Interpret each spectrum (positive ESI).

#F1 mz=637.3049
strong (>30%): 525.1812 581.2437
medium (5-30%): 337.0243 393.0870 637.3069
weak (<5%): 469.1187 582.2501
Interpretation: Precursor loses C4H8 to 581.2437. Best ion formula, uncertain: C33H51O8P2+. This ion alone may not settle the call. Retention time: 7.9 min.

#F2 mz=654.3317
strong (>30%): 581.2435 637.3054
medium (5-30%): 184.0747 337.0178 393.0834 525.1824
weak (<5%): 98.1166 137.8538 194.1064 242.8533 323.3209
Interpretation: Precursor loses NH3 to 637.3054. Fragment formulas: 637.3054 C33H51O8P2+, 581.2435 C29H43O8P2+, 525.1824 C25H35O8P2+, 337.0178 C18H11O3P2+. Best ion formula, uncertain: C33H54NO8P2+. Retention time: 7.9 min.
Candidates for C33H50O8P2 [M+NH4]+, with the chance of each: CC(C)(C)c1ccc(OP2(=O)OCC3(CO2)COP(=O)(Oc2ccc(C(C)(C)C)cc2C(C)(C)C)OC3)c(C(C)(C)C)c1 (33%); none of these (67%)

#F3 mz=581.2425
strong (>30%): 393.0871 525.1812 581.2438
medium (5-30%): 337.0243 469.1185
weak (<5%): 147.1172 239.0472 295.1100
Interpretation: Precursor loses C4H8 to 525.1812. Fragments with one fitting formula: 147.1172 C11H15+. Tentative formulas, best first: C29H43O8P2+ 0.18. Retention time: 8.0 min.

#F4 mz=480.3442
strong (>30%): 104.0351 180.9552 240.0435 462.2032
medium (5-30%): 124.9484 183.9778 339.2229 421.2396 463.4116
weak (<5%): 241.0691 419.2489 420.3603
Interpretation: Best ion formula, uncertain: C24H51NO6P+. A better scan would help confirm this. Retention time: 8.2 min.

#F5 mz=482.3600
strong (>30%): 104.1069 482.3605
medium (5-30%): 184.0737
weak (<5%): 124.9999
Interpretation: Main product ions: 184.0737 C5H15NO4P+, 124.9999 C2H6O4P+, 104.1069 C5H14NO+. Likely the lipid LPC O-16:0 (C24H52NO6P, [M+H]+). Retention time: 8.2 min.

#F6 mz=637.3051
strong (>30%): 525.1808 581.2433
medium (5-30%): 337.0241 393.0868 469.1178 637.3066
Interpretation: Precursor loses C4H8 to 581.2433. Tentative formulas, best first: C29H49O15+ 0.78. Top candidate: [M+H]+ of C29H48O15. Assuming C29H49O15+: peaks explained: 581.2433 C25H41O15+, 525.1808 C21H33O15+. Retention time: 8.3 min.

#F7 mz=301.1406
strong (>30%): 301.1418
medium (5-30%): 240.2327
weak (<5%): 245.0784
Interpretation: Best ion formula, uncertain: C16H22NaO4+. This ion alone may not settle the call. Retention time: 8.3 min.

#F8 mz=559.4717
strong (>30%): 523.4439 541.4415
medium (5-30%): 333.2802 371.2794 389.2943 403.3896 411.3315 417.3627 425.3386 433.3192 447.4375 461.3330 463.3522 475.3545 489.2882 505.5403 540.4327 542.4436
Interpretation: The ion is C36H63O4+. A better scan would help confirm this. Retention time: 8.4 min.

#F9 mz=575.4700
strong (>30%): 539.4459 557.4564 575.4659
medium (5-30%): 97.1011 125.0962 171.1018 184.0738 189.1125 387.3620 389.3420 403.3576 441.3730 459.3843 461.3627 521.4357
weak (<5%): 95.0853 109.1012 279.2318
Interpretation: Fragments with one fitting formula: 171.1018 C9H15O3+, 125.0962 C8H13O+, 109.1012 C8H13+, 97.1011 C7H13+, 95.0853 C7H11+. Retention time: 8.5 min.

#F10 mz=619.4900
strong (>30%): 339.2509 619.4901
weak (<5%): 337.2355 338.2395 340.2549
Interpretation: Best ion formula, uncertain: C36H68NaO6+. Retention time: 8.6 min.

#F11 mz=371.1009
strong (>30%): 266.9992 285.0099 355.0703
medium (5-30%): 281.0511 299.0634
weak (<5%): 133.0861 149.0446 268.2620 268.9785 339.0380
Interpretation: Reads as siloxane background ion. A better scan would help confirm this. Retention time: 8.7 min.

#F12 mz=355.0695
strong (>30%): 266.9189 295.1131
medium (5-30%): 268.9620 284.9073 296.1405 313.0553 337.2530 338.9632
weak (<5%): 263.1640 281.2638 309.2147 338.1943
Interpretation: Reads as siloxane background ion. A better scan would help confirm this. Retention time: 8.7 min.

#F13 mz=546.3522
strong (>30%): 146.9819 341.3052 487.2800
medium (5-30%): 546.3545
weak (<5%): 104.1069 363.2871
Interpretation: Precursor loses C3H9N to 487.2800. Likely the lipid LPC 18:0 (C26H54NO7P, [M+Na]+). Retention time: 8.8 min.

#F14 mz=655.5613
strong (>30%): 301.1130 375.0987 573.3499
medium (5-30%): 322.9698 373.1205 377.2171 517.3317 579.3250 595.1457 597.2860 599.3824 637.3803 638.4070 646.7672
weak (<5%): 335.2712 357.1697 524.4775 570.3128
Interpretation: Best ion formula, uncertain: C38H75N2O6+. A better scan would help confirm this. Some main peaks are unassigned, so the spectrum may be mixed. Retention time: 8.8 min.

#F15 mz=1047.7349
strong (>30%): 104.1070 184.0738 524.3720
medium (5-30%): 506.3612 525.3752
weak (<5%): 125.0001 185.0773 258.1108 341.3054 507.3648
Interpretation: The ion is C52H109N2O14P2+. Likely class: Glycerophospholipids. Retention time: 9.1 min.

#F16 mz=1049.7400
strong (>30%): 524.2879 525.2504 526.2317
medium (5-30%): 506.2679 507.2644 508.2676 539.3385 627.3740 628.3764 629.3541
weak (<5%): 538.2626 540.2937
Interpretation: Best ion formula, uncertain: C52H109N2O14P2+. What was isolated is the M+2 isotope of that ion. Retention time: 9.2 min.

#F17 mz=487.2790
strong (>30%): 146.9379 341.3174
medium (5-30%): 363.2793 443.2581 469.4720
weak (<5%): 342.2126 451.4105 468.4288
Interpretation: Best ion formula, uncertain: C23H45NaO7P+. A better scan would help confirm this. Some main peaks are unassigned, so the spectrum may be mixed. Retention time: 9.2 min.

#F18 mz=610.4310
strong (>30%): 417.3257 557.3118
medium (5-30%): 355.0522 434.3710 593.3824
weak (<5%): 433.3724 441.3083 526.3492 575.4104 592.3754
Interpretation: The ion is C34H60NO8+. A better scan would help confirm this. Retention time: 9.4 min.

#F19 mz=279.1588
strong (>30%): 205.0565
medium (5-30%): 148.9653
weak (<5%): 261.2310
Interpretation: The ion is C16H23O4+. A better scan would help confirm this. Some main peaks are unassigned, so the spectrum may be mixed. Retention time: 9.5 min.

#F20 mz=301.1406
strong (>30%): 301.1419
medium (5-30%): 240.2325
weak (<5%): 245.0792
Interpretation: Best ion formula, uncertain: C16H22NaO4+. A better scan would help confirm this. Retention time: 9.5 min.

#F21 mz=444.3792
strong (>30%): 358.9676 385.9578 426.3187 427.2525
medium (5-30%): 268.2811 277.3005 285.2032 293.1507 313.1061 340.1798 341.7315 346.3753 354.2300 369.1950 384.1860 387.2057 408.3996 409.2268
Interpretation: Best ion formula, uncertain: C24H50N3O4+. A better scan would help confirm this. Some main peaks are unassigned, so the spectrum may be mixed. Retention time: 9.8 min.

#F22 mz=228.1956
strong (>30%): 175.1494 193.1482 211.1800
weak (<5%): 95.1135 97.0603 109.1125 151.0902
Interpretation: Best ion formula, uncertain: C13H26NO2+. A better scan would help confirm this. Some main peaks are unassigned, so the spectrum may be mixed. Retention time: 9.8 min.

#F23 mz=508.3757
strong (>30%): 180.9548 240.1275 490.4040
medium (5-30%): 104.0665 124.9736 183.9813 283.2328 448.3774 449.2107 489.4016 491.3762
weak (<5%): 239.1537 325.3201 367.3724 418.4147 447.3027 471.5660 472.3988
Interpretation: Best ion formula, uncertain: C26H55NO6P+. Retention time: 9.9 min.

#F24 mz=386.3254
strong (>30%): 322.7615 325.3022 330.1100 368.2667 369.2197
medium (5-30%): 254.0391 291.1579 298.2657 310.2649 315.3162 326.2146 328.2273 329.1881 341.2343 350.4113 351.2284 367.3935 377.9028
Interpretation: Best ion formula, uncertain: C22H44NO4+. A better scan would help confirm this. Some main peaks are unassigned, so the spectrum may be mixed. Retention time: 9.9 min.

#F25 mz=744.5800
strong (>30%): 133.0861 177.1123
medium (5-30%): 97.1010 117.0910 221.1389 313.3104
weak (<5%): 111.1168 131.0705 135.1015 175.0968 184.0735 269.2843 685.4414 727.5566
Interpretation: Fragments: 313.3104 C20H41O2+, 221.1389 C10H21O5+, 177.1123 C8H17O4+, 133.0861 C6H13O3+, 117.0910 C6H13O2+, 97.1010 C7H13+. [M+NH4]+ of C38H78O12; a weak lead is CCCCCCCCCCCCCCCCOCCOCCOCCOCCOCCOCCOCCOCCOCCOCCOCCO or something close to it. Likely class: Organooxygen compounds. Retention time: 9.9 min.
Candidates for C38H78O12 [M+NH4]+, with the chance of each: CCCCCCCCCCCCCCCCOCCOCCOCCOCCOCCOCCOCCOCCOCCOCCOCCO (62%); none of these (38%)

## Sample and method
Source: Homo sapiens
MS platform: LTQ Velos ETD
Study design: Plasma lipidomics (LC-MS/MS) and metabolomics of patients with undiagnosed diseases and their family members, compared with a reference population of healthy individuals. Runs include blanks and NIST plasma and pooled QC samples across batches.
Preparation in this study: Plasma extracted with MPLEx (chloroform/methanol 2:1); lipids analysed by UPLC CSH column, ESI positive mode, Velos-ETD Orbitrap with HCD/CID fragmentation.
Method: LC-MS/MS lipidomics, positive mode
Clinical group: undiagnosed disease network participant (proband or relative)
Material: blood plasma
Dataset: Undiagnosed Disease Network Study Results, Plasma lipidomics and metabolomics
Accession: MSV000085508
